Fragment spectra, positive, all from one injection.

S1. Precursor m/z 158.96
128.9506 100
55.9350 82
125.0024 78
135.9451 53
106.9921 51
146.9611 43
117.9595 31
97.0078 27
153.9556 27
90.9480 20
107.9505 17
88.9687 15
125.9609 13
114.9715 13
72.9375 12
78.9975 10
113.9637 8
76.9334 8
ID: Likely inorganic or metal-containing ion. (p = 0.80). It comes off at 208 s.

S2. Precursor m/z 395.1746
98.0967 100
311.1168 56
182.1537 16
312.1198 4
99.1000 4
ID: Small ions: 98.0967 C6H12N+. Formula: undetermined. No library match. It comes off at 207 s.

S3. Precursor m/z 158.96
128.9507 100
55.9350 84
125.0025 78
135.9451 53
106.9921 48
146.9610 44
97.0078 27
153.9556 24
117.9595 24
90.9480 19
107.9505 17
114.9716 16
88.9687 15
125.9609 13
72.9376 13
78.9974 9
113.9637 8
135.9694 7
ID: Likely inorganic or metal-containing ion. (p = 0.80). It comes off at 211 s.

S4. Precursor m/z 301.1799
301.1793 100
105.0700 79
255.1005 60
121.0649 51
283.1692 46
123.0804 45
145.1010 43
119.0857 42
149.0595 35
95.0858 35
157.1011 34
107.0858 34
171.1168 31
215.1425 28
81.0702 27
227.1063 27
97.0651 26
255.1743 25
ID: Small ions: 171.1168 C13H15+, 157.1011 C12H13+, 145.1010 C11H13+, 123.0804 C8H11O+, 121.0649 C8H9O+, 119.0857 C9H11+, 107.0858 C8H11+, 105.0700 C8H9+, 97.0651 C6H9O+, 95.0858 C7H11+, 81.0702 C6H9+. Formula: undetermined. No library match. It comes off at 211 s.

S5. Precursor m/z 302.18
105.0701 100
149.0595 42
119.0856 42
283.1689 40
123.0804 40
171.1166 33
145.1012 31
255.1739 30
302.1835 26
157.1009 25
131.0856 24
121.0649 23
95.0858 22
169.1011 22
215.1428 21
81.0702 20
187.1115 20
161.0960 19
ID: Small ions: 123.0804 C8H11O+, 95.0858 C7H11+, 81.0702 C6H9+. Formula: undetermined. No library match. It comes off at 207 s.

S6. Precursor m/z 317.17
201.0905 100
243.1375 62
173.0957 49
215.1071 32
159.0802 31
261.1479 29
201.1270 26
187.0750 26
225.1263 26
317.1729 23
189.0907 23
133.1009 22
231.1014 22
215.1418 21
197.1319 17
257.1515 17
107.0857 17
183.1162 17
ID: Small ions: 107.0857 C8H11+. Formula: undetermined. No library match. It comes off at 210 s.

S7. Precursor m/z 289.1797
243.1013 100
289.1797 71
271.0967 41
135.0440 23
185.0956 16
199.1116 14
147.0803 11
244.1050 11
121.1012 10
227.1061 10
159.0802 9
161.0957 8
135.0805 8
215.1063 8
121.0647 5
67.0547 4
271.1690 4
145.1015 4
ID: Small ions: 135.0805 C9H11O+. Formula: undetermined. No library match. It comes off at 207 s.

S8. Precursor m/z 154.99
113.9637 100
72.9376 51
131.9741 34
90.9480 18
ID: Likely inorganic or metal-containing ion. (p = 0.80). It comes off at 210 s.

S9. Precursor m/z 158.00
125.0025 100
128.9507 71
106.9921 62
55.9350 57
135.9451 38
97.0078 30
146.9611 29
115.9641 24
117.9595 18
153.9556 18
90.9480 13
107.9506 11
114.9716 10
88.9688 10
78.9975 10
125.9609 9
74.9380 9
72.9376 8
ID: Likely inorganic or metal-containing ion. (p = 0.80). It comes off at 208 s.

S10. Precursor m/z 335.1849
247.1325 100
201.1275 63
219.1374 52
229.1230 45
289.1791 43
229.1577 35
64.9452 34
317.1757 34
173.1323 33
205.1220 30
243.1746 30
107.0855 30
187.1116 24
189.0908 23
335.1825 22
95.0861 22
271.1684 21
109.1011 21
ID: Small ions: 173.1323 C13H17+, 109.1011 C8H13+, 107.0855 C8H11+, 95.0861 C7H11+. Formula: undetermined. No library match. It comes off at 211 s.

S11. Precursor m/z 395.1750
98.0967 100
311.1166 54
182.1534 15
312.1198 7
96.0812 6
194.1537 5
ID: Small ions: 98.0967 C6H12N+, 96.0812 C6H10N+. Formula: undetermined. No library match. It comes off at 211 s.

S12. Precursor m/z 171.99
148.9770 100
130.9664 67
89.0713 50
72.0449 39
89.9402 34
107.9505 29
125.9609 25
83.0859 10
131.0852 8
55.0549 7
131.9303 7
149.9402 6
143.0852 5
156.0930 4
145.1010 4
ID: Likely inorganic or metal-containing ion. (p = 0.80). It comes off at 207 s.

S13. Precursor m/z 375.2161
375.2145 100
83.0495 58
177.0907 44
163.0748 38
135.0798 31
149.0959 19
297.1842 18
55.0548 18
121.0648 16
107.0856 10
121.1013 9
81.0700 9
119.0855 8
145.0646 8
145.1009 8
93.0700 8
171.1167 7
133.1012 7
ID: Small ions: 171.1167 C13H15+, 145.1009 C11H13+, 121.0648 C8H9O+, 119.0855 C9H11+, 107.0856 C8H11+, 93.0700 C7H9+, 83.0495 C5H7O+, 81.0700 C6H9+, 55.0548 C4H7+. Formula: undetermined. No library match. It comes off at 206 s.

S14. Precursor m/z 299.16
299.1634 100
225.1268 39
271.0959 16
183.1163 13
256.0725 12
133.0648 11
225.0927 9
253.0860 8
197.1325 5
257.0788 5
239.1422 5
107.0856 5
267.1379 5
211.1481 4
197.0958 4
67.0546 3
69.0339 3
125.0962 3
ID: Small ions: 125.0962 C8H13O+, 107.0856 C8H11+, 69.0339 C4H5O+, 67.0546 C5H7+. Formula: undetermined. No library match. It comes off at 210 s.

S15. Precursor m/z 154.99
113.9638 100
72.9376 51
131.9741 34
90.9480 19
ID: Likely inorganic or metal-containing ion. (p = 0.80). It comes off at 207 s.

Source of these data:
Source: Euphorbiaceae
MS platform: Q-Exactive Plus
Preparation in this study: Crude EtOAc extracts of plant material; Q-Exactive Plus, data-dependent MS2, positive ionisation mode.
Method: Q-Exactive Plus, ddMS2, positive mode
Extract: ethyl acetate
Setting: New Caledonia
Material: plant crude extract
Project: New Caledonian Euphorbiaceae part1
Repository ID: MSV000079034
